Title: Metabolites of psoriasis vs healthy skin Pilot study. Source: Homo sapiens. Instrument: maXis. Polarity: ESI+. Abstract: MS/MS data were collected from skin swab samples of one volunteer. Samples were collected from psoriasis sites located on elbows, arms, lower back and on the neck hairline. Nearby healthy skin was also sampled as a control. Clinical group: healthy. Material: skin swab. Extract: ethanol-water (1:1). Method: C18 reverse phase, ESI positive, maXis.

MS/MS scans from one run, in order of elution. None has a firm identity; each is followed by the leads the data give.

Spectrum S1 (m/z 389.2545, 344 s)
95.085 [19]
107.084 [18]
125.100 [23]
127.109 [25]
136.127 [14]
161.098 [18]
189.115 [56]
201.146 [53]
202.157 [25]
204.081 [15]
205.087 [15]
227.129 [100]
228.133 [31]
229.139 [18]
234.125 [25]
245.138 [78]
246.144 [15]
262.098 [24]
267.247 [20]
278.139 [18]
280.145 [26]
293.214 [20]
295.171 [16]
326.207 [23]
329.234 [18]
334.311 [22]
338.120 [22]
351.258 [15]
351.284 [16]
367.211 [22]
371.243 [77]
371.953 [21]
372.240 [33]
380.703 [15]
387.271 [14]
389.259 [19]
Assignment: Neutral losses: H2O to 371.243, C2H4O2 to 329.234. No formula scored well. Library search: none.

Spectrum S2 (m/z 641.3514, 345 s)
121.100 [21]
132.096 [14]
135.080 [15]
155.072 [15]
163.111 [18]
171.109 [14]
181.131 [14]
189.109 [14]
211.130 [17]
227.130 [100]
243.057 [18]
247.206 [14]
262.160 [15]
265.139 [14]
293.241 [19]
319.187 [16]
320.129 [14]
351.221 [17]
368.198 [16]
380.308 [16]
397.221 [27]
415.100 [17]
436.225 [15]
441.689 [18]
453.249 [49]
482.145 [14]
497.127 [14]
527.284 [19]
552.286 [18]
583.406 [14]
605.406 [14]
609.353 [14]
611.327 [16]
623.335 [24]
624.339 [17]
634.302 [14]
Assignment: Fragments with one fitting formula: 135.080 C9H11O+. No formula scored well. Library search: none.

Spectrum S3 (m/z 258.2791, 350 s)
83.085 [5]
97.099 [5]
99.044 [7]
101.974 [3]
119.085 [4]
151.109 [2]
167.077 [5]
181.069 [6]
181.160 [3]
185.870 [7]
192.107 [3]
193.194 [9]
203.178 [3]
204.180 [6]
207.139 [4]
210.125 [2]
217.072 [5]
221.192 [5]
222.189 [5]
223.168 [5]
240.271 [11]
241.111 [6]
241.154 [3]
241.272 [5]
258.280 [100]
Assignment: No formula scored well. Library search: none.

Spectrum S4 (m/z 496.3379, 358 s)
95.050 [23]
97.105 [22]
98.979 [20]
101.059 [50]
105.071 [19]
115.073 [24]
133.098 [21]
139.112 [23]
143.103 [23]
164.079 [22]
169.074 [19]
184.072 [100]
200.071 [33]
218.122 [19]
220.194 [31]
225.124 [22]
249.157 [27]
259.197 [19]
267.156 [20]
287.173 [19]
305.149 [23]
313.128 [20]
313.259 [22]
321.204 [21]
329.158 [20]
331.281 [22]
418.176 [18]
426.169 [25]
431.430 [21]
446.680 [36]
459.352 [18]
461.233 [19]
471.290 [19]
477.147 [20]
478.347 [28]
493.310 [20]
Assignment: Ion formula probably C24H51NO7P+. A better scan would help confirm this.

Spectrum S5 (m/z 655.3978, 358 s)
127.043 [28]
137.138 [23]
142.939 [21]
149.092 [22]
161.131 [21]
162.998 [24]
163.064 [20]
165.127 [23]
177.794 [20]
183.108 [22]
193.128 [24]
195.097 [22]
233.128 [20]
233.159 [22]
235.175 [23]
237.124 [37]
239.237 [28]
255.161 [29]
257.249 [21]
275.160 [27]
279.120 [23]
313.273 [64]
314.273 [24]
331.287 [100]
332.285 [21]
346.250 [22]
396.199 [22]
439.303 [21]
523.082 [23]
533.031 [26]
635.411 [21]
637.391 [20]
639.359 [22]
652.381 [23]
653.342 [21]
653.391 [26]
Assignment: Fragments with one fitting formula: 165.127 C11H17O+, 149.092 C5H13N2O3+. No formula scored well. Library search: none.

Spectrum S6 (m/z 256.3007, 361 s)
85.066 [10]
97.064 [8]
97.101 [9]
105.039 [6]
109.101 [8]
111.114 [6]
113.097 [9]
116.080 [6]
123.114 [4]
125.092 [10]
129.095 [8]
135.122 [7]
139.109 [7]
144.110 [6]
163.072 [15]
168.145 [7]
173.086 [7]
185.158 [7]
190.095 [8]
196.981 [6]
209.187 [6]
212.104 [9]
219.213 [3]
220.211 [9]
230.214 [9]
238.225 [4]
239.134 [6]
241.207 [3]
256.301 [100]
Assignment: No formula scored well. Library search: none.

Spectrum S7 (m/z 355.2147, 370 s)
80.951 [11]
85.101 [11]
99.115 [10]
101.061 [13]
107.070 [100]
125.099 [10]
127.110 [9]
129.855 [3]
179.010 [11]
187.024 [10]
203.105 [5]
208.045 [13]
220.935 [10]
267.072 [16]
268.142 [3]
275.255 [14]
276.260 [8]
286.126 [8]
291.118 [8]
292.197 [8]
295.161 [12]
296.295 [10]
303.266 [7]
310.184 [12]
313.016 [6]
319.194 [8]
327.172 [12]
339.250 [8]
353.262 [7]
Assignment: Fragments with one fitting formula: 107.070 C4H11O3+, 85.101 C6H13+. No formula scored well. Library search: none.

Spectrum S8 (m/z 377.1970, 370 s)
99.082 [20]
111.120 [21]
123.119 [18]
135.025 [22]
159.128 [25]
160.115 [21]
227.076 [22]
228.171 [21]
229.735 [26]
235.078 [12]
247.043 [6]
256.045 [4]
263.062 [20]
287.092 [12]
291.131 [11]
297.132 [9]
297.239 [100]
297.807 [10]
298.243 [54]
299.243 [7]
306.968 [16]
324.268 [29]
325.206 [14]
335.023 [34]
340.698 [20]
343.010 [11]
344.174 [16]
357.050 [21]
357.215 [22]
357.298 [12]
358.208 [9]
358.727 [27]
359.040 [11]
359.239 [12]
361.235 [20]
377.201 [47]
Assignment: Ion formula probably C16H34NaO6S+. Some main peaks are unassigned, so the spectrum may be mixed.

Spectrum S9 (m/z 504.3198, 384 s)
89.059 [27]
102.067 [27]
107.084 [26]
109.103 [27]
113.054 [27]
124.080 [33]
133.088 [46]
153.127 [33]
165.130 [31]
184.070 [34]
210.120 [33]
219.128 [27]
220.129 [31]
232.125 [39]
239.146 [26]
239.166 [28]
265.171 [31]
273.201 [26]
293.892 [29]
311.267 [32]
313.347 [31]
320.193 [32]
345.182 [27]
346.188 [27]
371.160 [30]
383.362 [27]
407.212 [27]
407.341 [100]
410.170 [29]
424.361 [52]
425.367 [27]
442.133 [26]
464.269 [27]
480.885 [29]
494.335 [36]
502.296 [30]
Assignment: Neutral losses: SO3 to 424.361. Fragments with one fitting formula: 153.127 C10H17O+, 89.059 C4H9O2+. No formula scored well. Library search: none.

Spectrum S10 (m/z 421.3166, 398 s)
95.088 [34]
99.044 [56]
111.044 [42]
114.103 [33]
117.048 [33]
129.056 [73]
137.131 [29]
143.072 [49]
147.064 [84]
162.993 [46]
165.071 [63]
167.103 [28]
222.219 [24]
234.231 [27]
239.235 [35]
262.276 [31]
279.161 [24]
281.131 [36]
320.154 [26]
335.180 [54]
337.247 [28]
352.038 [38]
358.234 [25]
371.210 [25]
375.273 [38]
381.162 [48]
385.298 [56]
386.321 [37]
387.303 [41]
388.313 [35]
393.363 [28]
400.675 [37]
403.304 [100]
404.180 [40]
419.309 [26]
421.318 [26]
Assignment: Ion formula probably C22H45O7+. Some main peaks are unassigned, so the spectrum may be mixed.

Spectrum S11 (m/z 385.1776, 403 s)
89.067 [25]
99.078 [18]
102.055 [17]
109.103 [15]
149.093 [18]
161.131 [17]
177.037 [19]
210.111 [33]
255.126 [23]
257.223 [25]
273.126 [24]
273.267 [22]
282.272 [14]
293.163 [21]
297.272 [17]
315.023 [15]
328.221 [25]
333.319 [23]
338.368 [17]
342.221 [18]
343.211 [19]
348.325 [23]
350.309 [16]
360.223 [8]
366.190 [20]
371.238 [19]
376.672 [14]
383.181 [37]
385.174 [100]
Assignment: Fragments with one fitting formula: 149.093 C5H13N2O3+, 102.055 C4H8NO2+. No formula scored well. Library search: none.

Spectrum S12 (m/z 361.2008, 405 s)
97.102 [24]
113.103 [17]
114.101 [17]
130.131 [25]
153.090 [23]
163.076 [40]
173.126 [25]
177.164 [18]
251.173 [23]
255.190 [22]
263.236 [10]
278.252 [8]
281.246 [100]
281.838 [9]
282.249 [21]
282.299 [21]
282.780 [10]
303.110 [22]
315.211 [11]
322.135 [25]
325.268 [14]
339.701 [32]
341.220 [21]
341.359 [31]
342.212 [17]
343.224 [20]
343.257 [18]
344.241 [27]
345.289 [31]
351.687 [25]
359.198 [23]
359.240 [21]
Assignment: Ion formula probably C21H29O5+. Some main peaks are unassigned, so the spectrum may be mixed.

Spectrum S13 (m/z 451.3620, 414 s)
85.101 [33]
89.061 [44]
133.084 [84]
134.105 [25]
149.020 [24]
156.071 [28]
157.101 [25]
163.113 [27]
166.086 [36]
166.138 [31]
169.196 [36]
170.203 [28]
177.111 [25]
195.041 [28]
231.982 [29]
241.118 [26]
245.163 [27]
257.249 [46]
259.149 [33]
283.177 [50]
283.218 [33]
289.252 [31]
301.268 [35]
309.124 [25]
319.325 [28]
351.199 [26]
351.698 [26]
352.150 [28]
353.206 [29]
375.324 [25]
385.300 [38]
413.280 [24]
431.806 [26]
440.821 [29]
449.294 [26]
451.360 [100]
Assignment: Ion formula probably C24H51O7+. A better scan would help confirm this. Some main peaks are unassigned, so the spectrum may be mixed.

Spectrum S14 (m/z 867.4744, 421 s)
181.988 [8]
184.969 [7] [C4H2NaO7+]
211.150 [6]
225.127 [8] [C16H17O+]
237.051 [10]
269.119 [8]
284.273 [8]
291.189 [7]
306.164 [6]
315.091 [12]
315.116 [8]
330.209 [7]
337.177 [7]
369.296 [27]
389.171 [15]
409.184 [9]
415.234 [10] [C21H35O8+]
424.242 [10]
445.233 [100] [C20H39NaO7P+]
446.236 [16]
447.238 [6]
461.181 [7]
467.238 [6]
467.315 [6]
480.309 [7]
493.274 [8]
581.056 [7]
643.392 [7]
744.451 [7]
803.789 [6]
820.559 [7]
835.540 [6]
836.868 [7]
851.505 [12]
864.007 [12]
864.361 [7]
Assignment: Ion formula probably C40H78NaO14P2+. Another ion of the same compound would help confirm this. (p = 0.62)

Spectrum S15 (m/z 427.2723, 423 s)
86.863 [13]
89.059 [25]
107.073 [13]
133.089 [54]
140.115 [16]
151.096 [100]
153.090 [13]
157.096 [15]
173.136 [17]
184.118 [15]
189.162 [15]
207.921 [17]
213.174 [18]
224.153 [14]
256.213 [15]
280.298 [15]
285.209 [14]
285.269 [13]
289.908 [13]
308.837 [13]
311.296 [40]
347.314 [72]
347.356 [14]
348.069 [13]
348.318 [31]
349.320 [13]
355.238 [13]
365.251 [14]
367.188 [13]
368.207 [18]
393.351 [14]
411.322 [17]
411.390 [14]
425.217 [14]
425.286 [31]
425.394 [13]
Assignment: Ion formula probably C20H43O7S+. Some main peaks are unassigned, so the spectrum may be mixed.

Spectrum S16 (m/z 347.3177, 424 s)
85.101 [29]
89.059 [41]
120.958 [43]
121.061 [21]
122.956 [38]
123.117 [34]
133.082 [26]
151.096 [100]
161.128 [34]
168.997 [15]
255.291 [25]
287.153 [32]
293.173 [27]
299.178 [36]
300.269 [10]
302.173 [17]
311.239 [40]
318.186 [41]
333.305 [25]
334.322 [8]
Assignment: Fragments with one fitting formula: 123.117 C9H15+, 89.059 C4H9O2+, 85.101 C6H13+. No formula scored well. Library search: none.
